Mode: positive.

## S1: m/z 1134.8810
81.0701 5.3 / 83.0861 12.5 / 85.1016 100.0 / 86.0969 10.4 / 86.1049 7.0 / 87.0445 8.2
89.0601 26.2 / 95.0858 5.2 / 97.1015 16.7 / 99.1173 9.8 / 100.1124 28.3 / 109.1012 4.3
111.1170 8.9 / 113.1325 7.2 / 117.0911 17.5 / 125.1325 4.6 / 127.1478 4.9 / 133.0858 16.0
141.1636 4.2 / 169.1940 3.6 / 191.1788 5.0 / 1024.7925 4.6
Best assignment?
By mass alone: 117.0911 C6H13O2+, 100.1124 C6H14N+, 99.1173 C7H15+, 97.1015 C7H13+, 89.0601 C4H9O2+, 86.0969 C5H12N+, 85.1016 C6H13+, 83.0861 C6H11+. Commonly read as 89.0601 (polyethylene glycol unit), though other structures fit. RT 10.5 min.

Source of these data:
Source given for the study: environmental samples
Acquired on: Q Exactive HF
Preparation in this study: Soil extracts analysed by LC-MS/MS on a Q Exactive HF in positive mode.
Method: positive mode LC-MS/MS, Q Exactive HF
Setting: forest
Material: forest soil
Title: Tuebingen Forest Soil Meta-Metabolome
Repository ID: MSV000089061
